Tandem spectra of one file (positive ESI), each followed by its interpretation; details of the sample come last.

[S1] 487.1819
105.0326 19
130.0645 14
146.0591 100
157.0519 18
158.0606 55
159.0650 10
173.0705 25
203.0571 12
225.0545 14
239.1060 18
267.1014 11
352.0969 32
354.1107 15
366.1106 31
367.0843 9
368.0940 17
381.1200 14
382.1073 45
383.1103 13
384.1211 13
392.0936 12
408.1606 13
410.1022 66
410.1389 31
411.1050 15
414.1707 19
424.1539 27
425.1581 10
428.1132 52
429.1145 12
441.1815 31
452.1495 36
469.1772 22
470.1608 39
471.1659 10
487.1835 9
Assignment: Likely formula C28H26N2O6 ([M+H]+, ion C28H27N2O6+). RT 453 s.
Annotated peaks: 487.1835 C28H27N2O6+ (precursor); 470.1608 C28H24NO6+ (loss of NH3); 469.1772 C28H25N2O5+ (loss of H2O); 452.1495 C28H22NO5+ (loss of H2O + NH3); 441.1815 C27H25N2O4+ (loss of CH2O2); 428.1132 C25H18NO6+ (loss of C3H9N); 424.1539 C27H22NO4+ (loss of CH5NO2); 414.1707 C26H24NO4+ (loss of C2H3NO2); 410.1389 C26H20NO4+ (loss of C2H7NO2); 410.1022 C25H16NO5+ (loss of C3H11NO); 408.1606 C27H22NO3+ (loss of CH5NO3); 392.0936 C25H14NO4+ (loss of C3H13NO2); 384.1211 C24H18NO4+; 382.1073 C24H16NO4+; 381.1200 C24H17N2O3+; 366.1106 C24H16NO3+; 354.1107 C23H16NO3+; 352.0969 C23H14NO3+; 267.1014 C17H15O3+; 239.1060 C16H15O2+; 225.0545 C14H9O3+; 173.0705 C10H9N2O+; 158.0606 C10H8NO+; 146.0591 C9H8NO+; 130.0645 C9H8N+; 105.0326 C7H5O+

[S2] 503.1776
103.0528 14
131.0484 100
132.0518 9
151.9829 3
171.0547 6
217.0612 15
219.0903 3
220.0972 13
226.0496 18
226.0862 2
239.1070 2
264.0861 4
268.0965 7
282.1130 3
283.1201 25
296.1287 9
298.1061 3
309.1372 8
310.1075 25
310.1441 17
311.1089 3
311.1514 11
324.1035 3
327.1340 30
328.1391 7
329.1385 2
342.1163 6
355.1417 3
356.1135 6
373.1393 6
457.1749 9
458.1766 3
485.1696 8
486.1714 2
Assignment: Likely formula C28H26N2O7 ([M+H]+, ion C28H27N2O7+). RT 443 s.
Annotated peaks: 485.1696 C28H25N2O6+ (loss of H2O); 457.1749 C27H25N2O5+ (loss of CH2O2); 311.1514 C22H19N2+; 310.1441 C19H20NO3+; 310.1075 C18H16NO4+; 309.1372 C22H17N2+; 283.1201 C20H15N2+; 268.0965 C16H14NO3+; 226.0496 C13H8NO3+; 220.0972 C12H14NO3+; 171.0547 C10H7N2O+; 131.0484 C9H7O+; 103.0528 C8H7+

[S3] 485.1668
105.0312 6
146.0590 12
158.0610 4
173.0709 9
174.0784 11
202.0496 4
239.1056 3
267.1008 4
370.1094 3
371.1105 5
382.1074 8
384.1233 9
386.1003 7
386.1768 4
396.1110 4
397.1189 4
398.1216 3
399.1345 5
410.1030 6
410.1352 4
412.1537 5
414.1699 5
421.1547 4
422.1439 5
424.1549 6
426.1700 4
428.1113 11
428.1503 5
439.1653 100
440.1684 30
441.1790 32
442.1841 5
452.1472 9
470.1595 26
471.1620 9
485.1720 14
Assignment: Likely formula C28H24N2O6 ([M+H]+, ion C28H25N2O6+). RT 448 s.
Annotated peaks: 485.1720 C28H25N2O6+ (precursor); 441.1790 C27H25N2O4+ (loss of CO2); 439.1653 C27H23N2O4+ (loss of CH2O2); 428.1503 C26H22NO5+ (loss of C2H3NO); 428.1113 C25H18NO6+ (loss of C3H7N); 426.1700 C27H24NO4+ (loss of CHNO2); 424.1549 C27H22NO4+ (loss of CH3NO2); 421.1547 C27H21N2O3+ (loss of CH2O2 + H2O); 414.1699 C26H24NO4+ (loss of C2HNO2); 412.1537 C26H22NO4+ (loss of C2H3NO2); 410.1352 C26H20NO4+ (loss of C2H5NO2); 399.1345 C24H19N2O4+ (loss of C4H6O2); 397.1189 C24H17N2O4+ (loss of C4H8O2); 386.1003 C23H16NO5+ (loss of C5H9NO); 384.1233 C24H18NO4+; 382.1074 C24H16NO4+; 267.1008 C17H15O3+; 173.0709 C10H9N2O+; 146.0590 C9H8NO+; 105.0312 C7H5O+

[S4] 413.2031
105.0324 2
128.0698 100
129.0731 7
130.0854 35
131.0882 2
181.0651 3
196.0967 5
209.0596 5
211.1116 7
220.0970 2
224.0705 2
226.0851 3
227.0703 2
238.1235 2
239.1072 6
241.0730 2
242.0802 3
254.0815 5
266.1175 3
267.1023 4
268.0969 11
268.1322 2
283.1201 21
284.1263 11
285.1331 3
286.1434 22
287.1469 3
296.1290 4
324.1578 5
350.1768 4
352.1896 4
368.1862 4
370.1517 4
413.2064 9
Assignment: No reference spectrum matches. Tentative formulas, best first: C23H29N2O5+ (score 0.64, explains 96%). Top candidate: [M+H]+ of C23H28N2O5. Assuming C23H29N2O5+: peaks explained: 368.1862 C22H26NO4+, 352.1896 C22H26NO3+, 324.1578 C20H22NO3+, 286.1434 C17H20NO3+, 284.1263 C17H18NO3+, 283.1201 C20H15N2+, 268.0969 C16H14NO3+, 254.0815 C15H12NO3+, 239.1072 C16H15O2+, 211.1116 C15H15O+, 209.0596 C14H9O2+, 196.0967 C10H14NO3+, 130.0854 C6H12NO2+, 128.0698 C6H10NO2+. RT 454 s.

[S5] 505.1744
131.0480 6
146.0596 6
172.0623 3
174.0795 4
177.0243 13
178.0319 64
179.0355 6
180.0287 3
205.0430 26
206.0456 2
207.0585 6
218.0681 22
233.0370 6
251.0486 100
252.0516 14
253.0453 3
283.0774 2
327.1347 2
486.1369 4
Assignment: Likely formula C28H28N2O5S ([M+H]+, ion C28H29N2O5S+). A better scan would help confirm this. RT 456 s.
Annotated peaks: 207.0585 C10H11N2OS+; 205.0430 C10H9N2OS+; 178.0319 C9H8NOS+; 146.0596 C9H8NO+; 131.0480 C9H7O+

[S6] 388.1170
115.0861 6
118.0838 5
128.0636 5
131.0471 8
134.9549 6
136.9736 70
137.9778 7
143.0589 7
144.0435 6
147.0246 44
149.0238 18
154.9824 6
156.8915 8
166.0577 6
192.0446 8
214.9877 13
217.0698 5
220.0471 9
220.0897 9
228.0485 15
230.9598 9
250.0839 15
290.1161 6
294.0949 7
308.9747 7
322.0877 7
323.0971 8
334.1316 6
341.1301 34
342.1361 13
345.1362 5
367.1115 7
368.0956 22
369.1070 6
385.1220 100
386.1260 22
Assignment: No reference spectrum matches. No confident formula. Small ions: 118.0838 C5H12NO2+, 115.0861 C5H11N2O+. RT 457 s.

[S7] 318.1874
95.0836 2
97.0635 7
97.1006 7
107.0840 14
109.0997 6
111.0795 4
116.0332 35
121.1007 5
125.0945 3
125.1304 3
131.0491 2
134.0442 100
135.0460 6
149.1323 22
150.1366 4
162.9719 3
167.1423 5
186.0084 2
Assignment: Likely formula C15H27NO6 ([M+H]+, ion C15H28NO6+). RT 441 s.
Annotated peaks: 167.1423 C11H19O+; 149.1323 C11H17+; 134.0442 C4H8NO4+; 121.1007 C9H13+; 116.0332 C4H6NO3+; 111.0795 C7H11O+; 109.0997 C8H13+; 107.0840 C8H11+; 97.1006 C7H13+; 97.0635 C6H9O+
Possible structures for C15H27NO6 [M+H]+ (probability): 0.19 3-hydroxyundecanoyl aspartic acid, CCCCCCCCC(O)CC(=O)NC(CC(=O)O)C(=O)O (in silico); 0.81 something else

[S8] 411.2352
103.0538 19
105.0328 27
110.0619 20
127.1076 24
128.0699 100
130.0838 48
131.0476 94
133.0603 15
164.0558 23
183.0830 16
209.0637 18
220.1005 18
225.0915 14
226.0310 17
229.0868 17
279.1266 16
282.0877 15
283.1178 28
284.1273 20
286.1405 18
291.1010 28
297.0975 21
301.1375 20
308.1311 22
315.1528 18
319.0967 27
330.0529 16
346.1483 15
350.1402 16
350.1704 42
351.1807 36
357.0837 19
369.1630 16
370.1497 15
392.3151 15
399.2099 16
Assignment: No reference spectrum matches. Tentative formulas, best first: C23H31N4O3+ (score 0.10, explains 74%). RT 449 s.

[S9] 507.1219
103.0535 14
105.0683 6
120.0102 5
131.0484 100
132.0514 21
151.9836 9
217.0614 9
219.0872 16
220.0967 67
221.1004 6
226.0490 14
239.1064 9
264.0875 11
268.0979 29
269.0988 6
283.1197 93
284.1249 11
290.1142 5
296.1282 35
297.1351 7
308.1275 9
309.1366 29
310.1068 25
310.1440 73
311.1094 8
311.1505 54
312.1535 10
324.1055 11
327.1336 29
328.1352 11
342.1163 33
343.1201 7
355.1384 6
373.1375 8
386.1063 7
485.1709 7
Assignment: Likely metal adduct ion. RT 443 s.

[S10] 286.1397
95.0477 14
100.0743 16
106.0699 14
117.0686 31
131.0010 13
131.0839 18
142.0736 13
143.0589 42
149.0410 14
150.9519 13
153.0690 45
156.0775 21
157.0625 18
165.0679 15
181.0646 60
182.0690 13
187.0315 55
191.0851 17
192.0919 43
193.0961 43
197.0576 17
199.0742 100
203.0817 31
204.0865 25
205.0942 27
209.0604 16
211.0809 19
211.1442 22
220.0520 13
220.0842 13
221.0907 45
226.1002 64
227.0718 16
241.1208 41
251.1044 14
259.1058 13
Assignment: Ion formula probably C17H20NO3+. RT 432 s.

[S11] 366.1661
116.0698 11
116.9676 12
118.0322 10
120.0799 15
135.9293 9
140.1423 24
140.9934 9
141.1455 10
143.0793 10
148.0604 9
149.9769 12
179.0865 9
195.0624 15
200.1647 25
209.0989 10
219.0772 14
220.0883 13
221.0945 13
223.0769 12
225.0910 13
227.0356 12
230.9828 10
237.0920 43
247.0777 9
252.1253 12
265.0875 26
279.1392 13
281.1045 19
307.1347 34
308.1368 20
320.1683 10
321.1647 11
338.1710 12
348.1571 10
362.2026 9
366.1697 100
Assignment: Ion formula probably C22H24NO4+. A better scan would help confirm this. RT 435 s.
Annotated peaks: 366.1697 C22H24NO4+ (precursor); 348.1571 C22H22NO3+ (loss of H2O); 338.1710 C21H24NO3+ (loss of CO); 307.1347 C20H19O3+ (loss of C2H5NO); 279.1392 C19H19O2+ (loss of C3H5NO2); 237.0920 C16H13O2+; 225.0910 C15H13O2+; 221.0945 C16H13O+; 219.0772 C16H11O+; 195.0624 C10H11O4+; 179.0865 C14H11+; 148.0604 C5H10NO4+; 116.0698 C5H10NO2+

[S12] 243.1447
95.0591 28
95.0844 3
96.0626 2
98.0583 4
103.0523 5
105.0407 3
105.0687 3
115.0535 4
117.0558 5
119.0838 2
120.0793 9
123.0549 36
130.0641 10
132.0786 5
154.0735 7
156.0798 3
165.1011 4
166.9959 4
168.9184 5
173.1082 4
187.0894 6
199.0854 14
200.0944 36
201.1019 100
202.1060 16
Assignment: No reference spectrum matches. Tentative formulas, best first: C15H19N2O+ (score 0.24, explains 80%). RT 444 s.

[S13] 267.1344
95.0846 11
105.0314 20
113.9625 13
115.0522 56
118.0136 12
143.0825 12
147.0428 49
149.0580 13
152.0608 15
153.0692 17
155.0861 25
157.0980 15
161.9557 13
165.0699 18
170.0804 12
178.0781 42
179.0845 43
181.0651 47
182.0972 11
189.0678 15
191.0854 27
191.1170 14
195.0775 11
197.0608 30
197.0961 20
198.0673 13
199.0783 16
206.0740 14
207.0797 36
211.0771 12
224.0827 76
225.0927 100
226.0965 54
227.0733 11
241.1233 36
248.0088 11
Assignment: Ion formula probably C18H19O2+. RT 433 s.
Annotated peaks: 241.1233 C16H17O2+ (loss of C2H2); 207.0797 C15H11O+ (loss of C3H8O); 197.0961 C14H13O+ (loss of C4H6O); 197.0608 C13H9O2+ (loss of C5H10); 195.0775 C14H11O+ (loss of C4H8O); 191.0854 C15H11+ (loss of C3H8O2); 189.0678 C15H9+ (loss of C3H10O2); 181.0651 C13H9O+ (loss of C5H10O); 179.0845 C14H11+ (loss of C4H8O2); 165.0699 C13H9+; 155.0861 C12H11+; 153.0692 C12H9+; 149.0580 C9H9O2+; 147.0428 C9H7O2+; 115.0522 C9H7+; 105.0314 C7H5O+; 95.0846 C7H11+

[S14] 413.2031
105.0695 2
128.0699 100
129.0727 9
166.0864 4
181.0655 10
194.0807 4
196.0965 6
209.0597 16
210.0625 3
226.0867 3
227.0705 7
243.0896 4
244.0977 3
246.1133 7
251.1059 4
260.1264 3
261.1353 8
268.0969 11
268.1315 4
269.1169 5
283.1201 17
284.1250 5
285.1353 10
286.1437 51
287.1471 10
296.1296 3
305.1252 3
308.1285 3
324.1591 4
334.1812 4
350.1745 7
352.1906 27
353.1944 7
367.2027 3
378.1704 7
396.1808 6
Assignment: Ion formula probably C23H29N2O5+. RT 432 s.
Annotated peaks: 396.1808 C23H26NO5+ (loss of NH3); 378.1704 C23H24NO4+ (loss of H2O + NH3); 352.1906 C22H26NO3+ (loss of CH3NO2); 350.1745 C22H24NO3+ (loss of CH5NO2); 334.1812 C22H24NO2+ (loss of CH5NO3); 286.1437 C17H20NO3+; 285.1353 C20H17N2+; 283.1201 C20H15N2+; 269.1169 C17H17O3+; 268.0969 C16H14NO3+; 261.1353 C18H17N2+; 251.1059 C17H15O2+; 227.0705 C14H11O3+; 209.0597 C14H9O2+; 196.0965 C10H14NO3+; 181.0655 C13H9O+; 166.0864 C9H12NO2+; 128.0699 C6H10NO2+

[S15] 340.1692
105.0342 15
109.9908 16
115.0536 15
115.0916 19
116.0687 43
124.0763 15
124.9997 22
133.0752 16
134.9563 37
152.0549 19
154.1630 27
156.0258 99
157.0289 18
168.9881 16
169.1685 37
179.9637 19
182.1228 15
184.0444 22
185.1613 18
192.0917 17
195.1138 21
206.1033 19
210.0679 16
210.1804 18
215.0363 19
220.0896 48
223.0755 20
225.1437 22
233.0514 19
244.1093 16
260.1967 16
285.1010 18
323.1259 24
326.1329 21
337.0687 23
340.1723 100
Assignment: Ion formula probably C15H27NNaO6+. Another ion of the same compound would help confirm this. RT 442 s.

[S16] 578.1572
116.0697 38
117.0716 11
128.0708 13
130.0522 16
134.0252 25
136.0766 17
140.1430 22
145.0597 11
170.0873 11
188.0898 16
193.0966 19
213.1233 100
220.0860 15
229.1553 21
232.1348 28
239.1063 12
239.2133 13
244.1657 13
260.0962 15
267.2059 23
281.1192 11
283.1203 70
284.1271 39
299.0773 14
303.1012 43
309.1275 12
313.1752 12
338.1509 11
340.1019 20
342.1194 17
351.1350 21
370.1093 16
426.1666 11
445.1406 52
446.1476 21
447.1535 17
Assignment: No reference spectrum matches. No confident formula. Small ions: 140.1430 C9H18N+, 116.0697 C5H10NO2+. RT 434 s.

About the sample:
Organism or sample type: Photorhabdus or Xenorhabdus
Mass spectrometer: impact
Study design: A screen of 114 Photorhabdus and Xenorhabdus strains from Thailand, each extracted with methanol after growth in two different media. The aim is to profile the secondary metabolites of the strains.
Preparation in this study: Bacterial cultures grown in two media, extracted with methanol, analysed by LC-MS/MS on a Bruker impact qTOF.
Extract: methanol
Method: Bruker impact qTOF LC-MS/MS
Material: bacterial culture extract
Dataset: PhotoXeno Thai screen
